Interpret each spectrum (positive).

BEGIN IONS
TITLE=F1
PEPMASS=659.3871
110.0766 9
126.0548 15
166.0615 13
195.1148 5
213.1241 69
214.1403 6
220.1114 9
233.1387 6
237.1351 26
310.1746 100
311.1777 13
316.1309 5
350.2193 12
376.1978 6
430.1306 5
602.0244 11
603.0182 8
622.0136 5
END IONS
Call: [M+H]+ of C32H50N8O7; a weak lead is CC(C)CC(NC(=O)C(Cc1cnc[nH]1)NC(=O)C(N)C(C)C)C(=O)N1CCCC1C(=O)N1CCCC1C(=O)N1CCCC1C(=O)O or something close to it. Likely class: Polypeptides. Confidence 0.51. Observed at 165 s.
Candidates for C32H50N8O7 [M+H]+, with the chance of each: CC(C)CC(NC(=O)C(Cc1cnc[nH]1)NC(=O)C(N)C(C)C)C(=O)N1CCCC1C(=O)N1CCCC1C(=O)N1CCCC1C(=O)O 0.34; CCC(C)C(NC(=O)C(Cc1cnc[nH]1)NC(=O)C(N)C(C)C)C(=O)N1CCCC1C(=O)N1CCCC1C(=O)N1CCCC1C(=O)O (in silico) 0.05; not listed 0.61

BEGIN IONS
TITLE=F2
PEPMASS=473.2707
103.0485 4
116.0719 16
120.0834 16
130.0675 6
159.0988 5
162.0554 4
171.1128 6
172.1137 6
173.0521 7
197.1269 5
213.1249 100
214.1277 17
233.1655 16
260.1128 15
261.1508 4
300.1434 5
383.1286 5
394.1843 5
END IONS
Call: Fragments with one fitting formula: 172.1137 C12H14N+, 116.0719 C5H10NO2+. Observed at 180 s.

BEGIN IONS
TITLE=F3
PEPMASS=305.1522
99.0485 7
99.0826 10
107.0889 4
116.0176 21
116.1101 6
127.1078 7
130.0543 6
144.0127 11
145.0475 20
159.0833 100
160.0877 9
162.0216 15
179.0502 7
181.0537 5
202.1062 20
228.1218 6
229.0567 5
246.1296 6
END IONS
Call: C13H25N2O4S+; most likely C13H24N2O4S as [M+H]+. No structure assigned. This scan alone may not settle the call. Confidence 0.91. Observed at 197 s.

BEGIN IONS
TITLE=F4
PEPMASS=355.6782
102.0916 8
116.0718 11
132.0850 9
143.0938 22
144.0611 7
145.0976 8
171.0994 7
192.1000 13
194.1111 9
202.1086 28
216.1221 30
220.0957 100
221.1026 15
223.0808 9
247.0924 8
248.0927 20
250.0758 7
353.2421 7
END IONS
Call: Fragments with one fitting formula: 145.0976 C6H13N2O2+, 116.0718 C5H10NO2+. Observed at 210 s.

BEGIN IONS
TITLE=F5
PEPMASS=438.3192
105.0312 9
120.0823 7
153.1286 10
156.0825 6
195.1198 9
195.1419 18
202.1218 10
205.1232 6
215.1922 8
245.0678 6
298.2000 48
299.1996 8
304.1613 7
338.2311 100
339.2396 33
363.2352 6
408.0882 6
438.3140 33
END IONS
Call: Fragments with one fitting formula: 153.1286 C10H17O+, 120.0823 C8H10N+. Observed at 259 s.

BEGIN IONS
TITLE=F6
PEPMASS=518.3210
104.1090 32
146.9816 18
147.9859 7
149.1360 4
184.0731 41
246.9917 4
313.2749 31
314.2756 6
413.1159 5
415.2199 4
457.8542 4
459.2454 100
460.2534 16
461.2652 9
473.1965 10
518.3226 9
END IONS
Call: The ion is C24H50NNaO7P+. This scan alone may not settle the call. Observed at 362 s.

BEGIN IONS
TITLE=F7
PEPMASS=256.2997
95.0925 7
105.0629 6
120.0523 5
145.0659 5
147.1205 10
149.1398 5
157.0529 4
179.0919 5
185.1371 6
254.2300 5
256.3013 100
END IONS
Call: Tentative composition C17H38N+. Observed at 380 s.

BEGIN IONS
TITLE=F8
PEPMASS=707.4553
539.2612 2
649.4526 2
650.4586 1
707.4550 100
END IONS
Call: Tentative composition C34H68NaO13+. Confidence 0.54. Observed at 384 s.
Candidates for C34H68O13 [M+Na]+, with the chance of each: CCCCCCCCCCCCOCCOCCOCCOCCOCCOCCOCCOCCOCCOCCOCC(=O)O 0.39; not listed 0.61

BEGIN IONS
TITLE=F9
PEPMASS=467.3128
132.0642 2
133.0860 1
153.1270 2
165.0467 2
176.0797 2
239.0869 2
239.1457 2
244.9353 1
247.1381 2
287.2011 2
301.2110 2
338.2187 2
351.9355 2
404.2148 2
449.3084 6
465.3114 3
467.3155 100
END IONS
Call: Tentative composition C28H44NaO4+. This ion alone may not settle the call. Observed at 401 s.

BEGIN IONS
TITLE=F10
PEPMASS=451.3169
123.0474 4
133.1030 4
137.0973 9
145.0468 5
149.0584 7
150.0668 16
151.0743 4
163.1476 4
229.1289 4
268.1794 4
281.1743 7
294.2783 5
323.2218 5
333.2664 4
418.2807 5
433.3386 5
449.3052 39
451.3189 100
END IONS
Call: Tentative composition C28H44NaO3+. This ion alone may not settle the call. Observed at 444 s.

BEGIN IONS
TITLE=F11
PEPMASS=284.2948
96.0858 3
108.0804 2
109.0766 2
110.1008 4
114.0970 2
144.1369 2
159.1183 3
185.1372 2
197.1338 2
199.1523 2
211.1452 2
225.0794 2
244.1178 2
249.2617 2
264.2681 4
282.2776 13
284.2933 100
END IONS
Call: Unassigned. Observed at 486 s.

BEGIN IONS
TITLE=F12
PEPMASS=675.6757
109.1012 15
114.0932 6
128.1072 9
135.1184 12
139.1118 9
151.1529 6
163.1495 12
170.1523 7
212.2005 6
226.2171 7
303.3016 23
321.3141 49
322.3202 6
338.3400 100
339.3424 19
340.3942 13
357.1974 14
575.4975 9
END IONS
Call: The ion is C44H87N2O2+. Observed at 507 s.

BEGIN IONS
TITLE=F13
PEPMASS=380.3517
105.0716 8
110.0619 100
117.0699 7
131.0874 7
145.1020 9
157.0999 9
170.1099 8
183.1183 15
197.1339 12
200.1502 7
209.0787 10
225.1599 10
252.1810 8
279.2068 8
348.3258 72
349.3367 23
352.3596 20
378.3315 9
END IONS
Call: Mass differences fit CO to 352.3596, CH4O to 348.3258. Tentative composition C24H46NO2+. Observed at 522 s.

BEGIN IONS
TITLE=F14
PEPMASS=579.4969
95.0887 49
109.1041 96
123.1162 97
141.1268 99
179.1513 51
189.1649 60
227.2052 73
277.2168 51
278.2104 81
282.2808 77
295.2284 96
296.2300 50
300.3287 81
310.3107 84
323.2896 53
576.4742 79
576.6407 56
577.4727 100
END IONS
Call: Tentative composition C36H67O5+. This scan alone may not settle the call. Observed at 545 s.

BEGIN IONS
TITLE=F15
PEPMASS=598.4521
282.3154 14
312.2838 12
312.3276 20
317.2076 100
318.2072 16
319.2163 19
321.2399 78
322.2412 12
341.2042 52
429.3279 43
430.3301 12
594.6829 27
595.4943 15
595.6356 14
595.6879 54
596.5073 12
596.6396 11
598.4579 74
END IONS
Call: No confident match or formula. Observed at 546 s.

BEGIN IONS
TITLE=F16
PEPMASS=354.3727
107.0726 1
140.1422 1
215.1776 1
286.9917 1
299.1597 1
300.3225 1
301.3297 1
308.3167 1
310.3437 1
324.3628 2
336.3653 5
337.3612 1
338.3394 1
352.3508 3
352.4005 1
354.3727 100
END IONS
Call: Mass differences fit H2O to 336.3653, CH2O to 324.3628. Tentative composition C23H48NO+. Observed at 579 s.

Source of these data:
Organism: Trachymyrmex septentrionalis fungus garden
Acquired on: maXis
Method: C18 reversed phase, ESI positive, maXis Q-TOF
Material: fungus garden
Extract: dichloromethane:methanol 2:1
Data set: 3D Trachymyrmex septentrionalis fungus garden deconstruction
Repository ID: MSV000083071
